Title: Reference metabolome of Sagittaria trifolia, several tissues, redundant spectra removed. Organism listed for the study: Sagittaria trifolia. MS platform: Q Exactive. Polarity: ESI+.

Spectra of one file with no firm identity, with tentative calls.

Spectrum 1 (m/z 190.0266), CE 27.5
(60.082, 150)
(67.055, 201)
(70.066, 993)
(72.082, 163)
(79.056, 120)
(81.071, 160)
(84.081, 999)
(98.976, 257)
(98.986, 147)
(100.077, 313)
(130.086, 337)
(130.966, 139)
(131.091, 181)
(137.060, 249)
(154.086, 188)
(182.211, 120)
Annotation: No annotation.

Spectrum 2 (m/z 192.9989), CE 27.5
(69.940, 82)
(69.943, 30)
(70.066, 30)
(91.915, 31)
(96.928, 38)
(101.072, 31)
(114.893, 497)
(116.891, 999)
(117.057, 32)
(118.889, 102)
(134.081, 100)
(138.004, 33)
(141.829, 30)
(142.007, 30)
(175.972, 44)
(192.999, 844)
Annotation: Likely inorganic or metal-containing ion.

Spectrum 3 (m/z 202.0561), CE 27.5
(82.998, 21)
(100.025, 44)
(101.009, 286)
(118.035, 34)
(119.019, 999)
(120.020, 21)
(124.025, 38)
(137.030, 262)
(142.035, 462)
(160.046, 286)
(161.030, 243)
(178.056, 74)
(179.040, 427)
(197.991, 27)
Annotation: Neutral losses: C2H2O to 160.046, C2H4O2 to 142.035.

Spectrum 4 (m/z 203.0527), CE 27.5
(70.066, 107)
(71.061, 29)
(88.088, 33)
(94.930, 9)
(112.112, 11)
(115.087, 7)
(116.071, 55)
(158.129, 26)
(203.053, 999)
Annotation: Unknown.

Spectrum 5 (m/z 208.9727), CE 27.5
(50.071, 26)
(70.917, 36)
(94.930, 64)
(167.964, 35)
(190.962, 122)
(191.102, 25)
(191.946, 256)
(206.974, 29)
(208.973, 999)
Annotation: Likely inorganic or metal-containing ion.

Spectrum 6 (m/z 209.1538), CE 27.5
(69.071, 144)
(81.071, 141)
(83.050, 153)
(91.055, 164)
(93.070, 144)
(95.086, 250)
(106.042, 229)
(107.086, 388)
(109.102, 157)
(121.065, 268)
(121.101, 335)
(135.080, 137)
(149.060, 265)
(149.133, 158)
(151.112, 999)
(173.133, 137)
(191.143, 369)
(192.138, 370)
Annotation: Fragment formulas: 191.143 C13H19O+, 151.112 C10H15O+, 121.101 C9H13+, 121.065 C8H9O+, 107.086 C8H11+, 95.086 C7H11+. C13H21O2+; most likely C13H20O2 as [M+H]+. No structure assigned.
Chance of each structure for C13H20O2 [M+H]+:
CC(=O)C=CC12OC1(C)CCCC2(C)C, p=0.11
3,3,5-trimethyl-4-[(E)-3-oxobut-1-enyl]cyclohexan-1-one, CC(=O)C=CC1C(C)CC(=O)CC1(C)C, p=0.06
other, p=0.83

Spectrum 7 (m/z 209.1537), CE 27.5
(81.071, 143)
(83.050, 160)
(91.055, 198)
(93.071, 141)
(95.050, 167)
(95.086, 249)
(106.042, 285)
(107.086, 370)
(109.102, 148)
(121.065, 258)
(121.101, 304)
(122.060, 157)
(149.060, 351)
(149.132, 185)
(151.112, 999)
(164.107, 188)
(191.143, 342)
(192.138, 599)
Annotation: C13H21O2+; most likely C13H20O2 as [M+H]+. No structure assigned.

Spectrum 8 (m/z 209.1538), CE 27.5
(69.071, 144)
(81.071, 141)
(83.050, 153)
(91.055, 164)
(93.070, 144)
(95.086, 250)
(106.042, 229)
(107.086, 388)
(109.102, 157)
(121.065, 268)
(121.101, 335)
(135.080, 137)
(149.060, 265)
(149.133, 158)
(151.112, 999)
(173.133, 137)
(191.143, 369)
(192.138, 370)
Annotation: C13H21O2+; most likely C13H20O2 as [M+H]+. No structure assigned.
Chance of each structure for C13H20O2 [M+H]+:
CC(=O)C=CC12OC1(C)CCCC2(C)C, p=0.11
3,3,5-trimethyl-4-[(E)-3-oxobut-1-enyl]cyclohexan-1-one, CC(=O)C=CC1C(C)CC(=O)CC1(C)C, p=0.06
other, p=0.83
